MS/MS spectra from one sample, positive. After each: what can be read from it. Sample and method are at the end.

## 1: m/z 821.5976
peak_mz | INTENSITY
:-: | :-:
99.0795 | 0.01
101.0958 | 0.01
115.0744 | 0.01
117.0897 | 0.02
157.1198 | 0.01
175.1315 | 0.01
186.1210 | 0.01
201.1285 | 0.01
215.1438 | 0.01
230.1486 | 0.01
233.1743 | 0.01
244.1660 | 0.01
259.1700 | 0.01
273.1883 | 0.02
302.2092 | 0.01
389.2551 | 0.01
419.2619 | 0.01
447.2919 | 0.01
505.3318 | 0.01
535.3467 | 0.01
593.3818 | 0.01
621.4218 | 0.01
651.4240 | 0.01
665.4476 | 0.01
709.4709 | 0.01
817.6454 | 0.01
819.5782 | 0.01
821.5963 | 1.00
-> Ion formula probably C42H86NaO13+. Another ion of the same compound would help confirm this. Retention time: 493 s.

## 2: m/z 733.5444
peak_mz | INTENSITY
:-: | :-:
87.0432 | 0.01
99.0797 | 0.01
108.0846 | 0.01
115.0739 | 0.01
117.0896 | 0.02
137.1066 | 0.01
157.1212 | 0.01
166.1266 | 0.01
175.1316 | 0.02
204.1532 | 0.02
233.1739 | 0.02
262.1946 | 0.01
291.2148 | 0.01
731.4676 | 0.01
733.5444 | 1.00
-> The ion is C38H78NaO11+. Another ion of the same compound would help confirm this. Retention time: 494 s.

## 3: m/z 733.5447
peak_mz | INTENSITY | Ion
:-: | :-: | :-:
87.0430 | 0.01 | C4H7O2+
99.0798 | 0.01 | C6H11O+
101.0957 | 0.01 | C6H13O+
108.0847 | 0.01 | 
115.0746 | 0.01 | C6H11O2+
117.0905 | 0.02 | C6H13O2+
137.1059 | 0.02 | 
157.1213 | 0.01 | C9H17O2+
166.1271 | 0.01 | 
175.1324 | 0.03 | C9H19O3+
195.1480 | 0.01 | 
204.1526 | 0.02 | 
233.1738 | 0.03 | C12H25O4+
262.1949 | 0.01 | 
291.2177 | 0.01 | 
733.5442 | 1.00 | C38H78NaO11+ precursor
-> C38H78NaO11+; most likely C38H78O11 as [M+Na]+. No structure assigned. Likely class: Organooxygen compounds. Another ion of the same compound would help confirm this. (p = 0.83). Retention time: 493 s.

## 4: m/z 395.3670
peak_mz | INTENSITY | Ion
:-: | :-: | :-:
81.0691 | 0.08 | C6H9+
95.0847 | 0.03 | C7H11+
97.1009 | 0.02 | C7H13+
107.0842 | 0.03 | 
109.1006 | 0.06 | C8H13+
111.1145 | 0.02 | 
119.0832 | 0.02 | 
121.1010 | 0.02 | C9H13+
123.1161 | 0.02 | C9H15+
125.1315 | 0.03 | C9H17+
131.0840 | 0.03 | 
133.0994 | 0.10 | 
135.1174 | 0.02 | C10H15+
145.1001 | 0.14 | C11H13+
147.1154 | 0.07 | 
149.1324 | 0.02 | C11H17+
157.0993 | 0.04 | 
159.1154 | 0.11 | 
161.1317 | 0.03 | C12H17+
173.1296 | 0.03 | 
187.1474 | 0.02 | C14H19+
199.1473 | 0.04 | C15H19+
213.1631 | 0.02 | C16H21+
241.1936 | 0.02 | C18H25+
255.2085 | 0.02 | 
275.2708 | 0.02 | 
289.2883 | 0.02 | C21H37+
395.3671 | 1.00 | C29H47+ precursor
-> The ion is C29H47+. This scan alone may not settle the call. (p = 0.93). Retention time: 495 s.

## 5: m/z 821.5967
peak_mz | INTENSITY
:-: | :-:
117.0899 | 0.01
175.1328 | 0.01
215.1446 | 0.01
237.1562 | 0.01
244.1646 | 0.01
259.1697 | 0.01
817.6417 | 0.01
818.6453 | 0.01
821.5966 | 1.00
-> Ion formula probably C42H86NaO13+. Another ion of the same compound would help confirm this. Retention time: 490 s.

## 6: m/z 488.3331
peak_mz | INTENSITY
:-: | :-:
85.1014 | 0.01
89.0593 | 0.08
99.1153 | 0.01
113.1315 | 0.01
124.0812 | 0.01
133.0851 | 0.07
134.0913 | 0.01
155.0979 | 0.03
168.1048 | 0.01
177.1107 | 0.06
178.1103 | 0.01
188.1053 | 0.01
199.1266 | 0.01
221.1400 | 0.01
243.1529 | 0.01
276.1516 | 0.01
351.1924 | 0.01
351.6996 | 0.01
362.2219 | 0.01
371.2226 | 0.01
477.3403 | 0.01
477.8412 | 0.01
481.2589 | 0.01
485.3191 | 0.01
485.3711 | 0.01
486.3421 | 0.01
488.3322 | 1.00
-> Small ions: 89.0593 C4H9O2+, 85.1014 C6H13+. Retention time: 486 s.

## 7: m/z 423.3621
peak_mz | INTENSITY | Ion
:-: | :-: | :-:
95.0840 | 0.09 | 
107.0843 | 0.07 | 
109.1002 | 0.09 | C8H13+
119.0847 | 0.06 | C9H11+
121.1002 | 0.19 | C9H13+
123.1160 | 0.08 | C9H15+
133.0998 | 0.13 | 
135.1148 | 0.10 | 
137.1308 | 0.09 | 
145.0996 | 0.06 | 
147.1158 | 0.13 | C11H15+
149.1323 | 0.05 | C11H17+
161.1312 | 0.06 | C12H17+
163.1478 | 0.05 | C12H19+
173.1322 | 0.05 | C13H17+
175.1478 | 0.07 | C13H19+
191.1801 | 0.06 | 
201.1636 | 0.07 | C15H21+
203.1789 | 0.06 | C15H23+
205.1936 | 0.09 | 
217.1953 | 0.13 | C16H25+
219.1735 | 0.23 | C15H23O+
231.2080 | 0.05 | 
259.2068 | 0.06 | 
327.2678 | 0.51 | C23H35O+ (loss of C7H12)
328.2708 | 0.12 | 
339.2669 | 0.19 | C24H35O+ (loss of C6H12)
423.3620 | 1.00 | C30H47O+ precursor
-> C30H47O+; most likely C30H46O as [M+H]+. No structure assigned. (p = 0.84). Retention time: 490 s.

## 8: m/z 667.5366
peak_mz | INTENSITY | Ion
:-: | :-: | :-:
85.0991 | 0.12 | 
87.0412 | 0.06 | 
89.0589 | 0.51 | 
97.1009 | 0.05 | C7H13+
113.1324 | 0.05 | C8H17+
117.0910 | 0.13 | C6H13O2+
133.0856 | 0.59 | 
151.1065 | 0.05 | 
175.0913 | 0.05 | 
177.1121 | 0.41 | 
178.1139 | 0.06 | 
221.1373 | 0.16 | 
253.2888 | 0.06 | C18H37+
265.1621 | 0.09 | 
283.1763 | 0.07 | 
309.1948 | 0.08 | 
341.3405 | 0.21 | C22H45O2+
342.3432 | 0.11 | 
371.2280 | 0.05 | C16H35O9+
385.3695 | 0.15 | 
386.3695 | 0.08 | 
415.2534 | 0.24 | C18H39O10+
416.2592 | 0.08 | 
623.5093 | 0.06 | C34H71O9+ (loss of C2H4O)
664.4557 | 0.07 | 
664.9438 | 0.06 | 
665.4462 | 0.11 | 
667.5356 | 1.00 | C36H75O10+ precursor
-> Tentatively CCCCCCCCCCCCCCCCCCOCCOCCOCCOCCOCCOCCOCCOCCOCCO or a related isomer (C36H74O10, [M+H]+). (p = 0.51). Retention time: 494 s.
Chance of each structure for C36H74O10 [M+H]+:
- 40% CCCCCCCCCCCCCCCCCCOCCOCCOCCOCCOCCOCCOCCOCCOCCO
- 60% something else

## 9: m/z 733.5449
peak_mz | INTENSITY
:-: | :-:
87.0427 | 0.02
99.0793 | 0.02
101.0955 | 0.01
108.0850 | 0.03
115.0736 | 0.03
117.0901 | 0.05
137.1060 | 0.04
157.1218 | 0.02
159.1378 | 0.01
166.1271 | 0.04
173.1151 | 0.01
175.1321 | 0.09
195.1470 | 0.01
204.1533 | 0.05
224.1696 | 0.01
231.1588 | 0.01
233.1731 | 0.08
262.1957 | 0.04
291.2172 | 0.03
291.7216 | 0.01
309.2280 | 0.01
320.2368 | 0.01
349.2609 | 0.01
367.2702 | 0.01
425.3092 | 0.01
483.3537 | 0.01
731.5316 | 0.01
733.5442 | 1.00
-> Ion formula probably C38H78NaO11+. Another ion of the same compound would help confirm this. Retention time: 491 s.

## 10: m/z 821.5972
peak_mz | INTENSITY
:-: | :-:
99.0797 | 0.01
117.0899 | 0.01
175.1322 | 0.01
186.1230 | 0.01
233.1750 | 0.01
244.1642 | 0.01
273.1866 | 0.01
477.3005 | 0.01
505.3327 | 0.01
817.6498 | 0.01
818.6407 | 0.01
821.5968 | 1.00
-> Ion formula probably C42H86NaO13+. Another ion of the same compound would help confirm this. Retention time: 491 s.

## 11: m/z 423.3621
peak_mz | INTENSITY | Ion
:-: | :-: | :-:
95.0847 | 0.13 | C7H11+
107.0842 | 0.08 | 
109.1007 | 0.15 | C8H13+
119.0842 | 0.09 | 
121.1005 | 0.19 | C9H13+
123.1153 | 0.08 | 
133.1006 | 0.11 | C10H13+
135.1173 | 0.11 | C10H15+
137.1309 | 0.09 | 
147.1158 | 0.11 | C11H15+
149.1305 | 0.08 | 
159.1156 | 0.05 | C12H15+
161.1316 | 0.08 | C12H17+
175.1463 | 0.09 | 
191.1771 | 0.05 | 
201.1632 | 0.08 | C15H21+
203.1778 | 0.07 | 
205.1589 | 0.07 | C14H21O+
205.1935 | 0.09 | 
215.1799 | 0.06 | C16H23+
217.1942 | 0.10 | C16H25+
219.1740 | 0.23 | C15H23O+
245.1925 | 0.06 | 
271.2419 | 0.06 | C20H31+
327.2677 | 0.45 | C23H35O+ (loss of C7H12)
328.2686 | 0.07 | 
339.2672 | 0.15 | C24H35O+ (loss of C6H12)
423.3619 | 1.00 | C30H47O+ precursor
-> C30H47O+; most likely C30H46O as [M+H]+. No structure assigned. (p = 0.84). Retention time: 490 s.

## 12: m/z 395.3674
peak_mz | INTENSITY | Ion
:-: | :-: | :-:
81.0692 | 0.06 | C6H9+
83.0854 | 0.04 | C6H11+
95.0844 | 0.04 | C7H11+
97.1006 | 0.05 | C7H13+
107.0847 | 0.03 | C8H11+
109.1016 | 0.03 | C8H13+
117.0696 | 0.03 | C9H9+
119.0839 | 0.03 | 
121.1012 | 0.03 | C9H13+
131.0843 | 0.07 | 
133.1000 | 0.09 | C10H13+
137.1305 | 0.02 | 
145.0991 | 0.15 | 
147.1165 | 0.08 | C11H15+
151.1481 | 0.03 | C11H19+
157.0989 | 0.04 | 
159.1158 | 0.18 | C12H15+
161.1335 | 0.03 | 
173.1321 | 0.06 | C13H17+
187.1475 | 0.03 | C14H19+
199.1479 | 0.04 | C15H19+
201.1627 | 0.03 | C15H21+
213.1633 | 0.03 | C16H21+
241.1941 | 0.04 | C18H25+
255.2107 | 0.04 | C19H27+
275.2742 | 0.03 | 
287.2726 | 0.03 | C21H35+
395.3666 | 1.00 | C29H47+ precursor
-> Ion formula probably C29H47+. Likely class: Steroids and steroid derivatives. (p = 0.88). Retention time: 494 s.
Chance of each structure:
- 19% Ikshusterol, CCC(CCC(C)C1CCC2C3C(O)C=C4CC(O)CCC4(C)C3CCC12C)C(C)C as [M+H-2H2O]+
- 4% Stigmast-4-ene-3,6-diol, CCC(CCC(C)C1CCC2C3CC(O)C4=CC(O)CCC4(C)C3CCC12C)C(C)C as [M+H-2H2O]+
- 4% CCC(CCC(C)C1CCC2C3C=CC4=CC=CCC4(C)C3CCC12C)C(C)C as [M+H]+
- 73% something else

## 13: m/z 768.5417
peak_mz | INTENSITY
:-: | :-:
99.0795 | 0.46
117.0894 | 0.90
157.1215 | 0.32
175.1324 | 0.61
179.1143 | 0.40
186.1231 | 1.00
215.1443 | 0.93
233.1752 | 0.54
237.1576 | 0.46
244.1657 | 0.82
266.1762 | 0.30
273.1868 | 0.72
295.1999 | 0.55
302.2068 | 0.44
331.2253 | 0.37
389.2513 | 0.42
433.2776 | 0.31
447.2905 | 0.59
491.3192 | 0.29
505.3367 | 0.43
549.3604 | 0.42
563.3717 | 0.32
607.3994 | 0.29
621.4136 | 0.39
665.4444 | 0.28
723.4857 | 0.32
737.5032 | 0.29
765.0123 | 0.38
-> Unassigned. Retention time: 485 s.

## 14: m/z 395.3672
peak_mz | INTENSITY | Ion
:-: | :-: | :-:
81.0694 | 0.08 | C6H9+
85.1005 | 0.02 | C6H13+
95.0849 | 0.05 | C7H11+
105.0701 | 0.03 | C8H9+
107.0850 | 0.02 | C8H11+
109.0996 | 0.03 | 
111.1160 | 0.02 | C8H15+
119.0842 | 0.03 | 
123.1156 | 0.03 | 
131.0850 | 0.04 | C10H11+
133.1001 | 0.08 | C10H13+
135.1138 | 0.02 | 
145.1001 | 0.17 | C11H13+
147.1159 | 0.08 | C11H15+
157.0991 | 0.03 | 
159.1153 | 0.14 | 
161.1324 | 0.03 | C12H17+
173.1314 | 0.06 | C13H17+
185.1319 | 0.02 | C14H17+
187.1465 | 0.02 | 
199.1472 | 0.04 | C15H19+
213.1631 | 0.04 | C16H21+
227.1784 | 0.02 | C17H23+
241.1940 | 0.03 | C18H25+
247.2414 | 0.02 | C18H31+
255.2102 | 0.04 | C19H27+
275.2732 | 0.03 | C20H35+
395.3670 | 1.00 | C29H47+ precursor
-> Ion formula probably C29H47+. Likely class: Steroids and steroid derivatives. (p = 0.88). Retention time: 493 s.
Chance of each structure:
- 19% Ikshusterol, CCC(CCC(C)C1CCC2C3C(O)C=C4CC(O)CCC4(C)C3CCC12C)C(C)C as [M+H-2H2O]+
- 4% Stigmast-4-ene-3,6-diol, CCC(CCC(C)C1CCC2C3CC(O)C4=CC(O)CCC4(C)C3CCC12C)C(C)C as [M+H-2H2O]+
- 4% CCC(CCC(C)C1CCC2C3C=CC4=CC=CCC4(C)C3CCC12C)C(C)C as [M+H]+
- 73% something else

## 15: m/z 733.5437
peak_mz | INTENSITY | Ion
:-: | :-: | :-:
87.0429 | 0.01 | 
99.0799 | 0.01 | C6H11O+
101.0947 | 0.01 | 
108.0853 | 0.02 | 
115.0743 | 0.02 | C6H11O2+
117.0902 | 0.03 | C6H13O2+
137.1057 | 0.02 | 
157.1223 | 0.01 | C9H17O2+
166.1264 | 0.02 | 
175.1321 | 0.04 | C9H19O3+
195.1485 | 0.01 | 
204.1526 | 0.03 | 
233.1734 | 0.04 | C12H25O4+
262.1949 | 0.02 | 
291.2165 | 0.02 | C15H31O5+
320.2373 | 0.01 | 
349.2592 | 0.01 | C18H37O6+
367.2702 | 0.01 | 
483.3523 | 0.01 | C24H51O9+
733.5444 | 1.00 | C38H78NaO11+ precursor
-> C38H78NaO11+; most likely C38H78O11 as [M+Na]+. No structure assigned. Likely class: Organooxygen compounds. Another ion of the same compound would help confirm this. (p = 0.83). Retention time: 492 s.
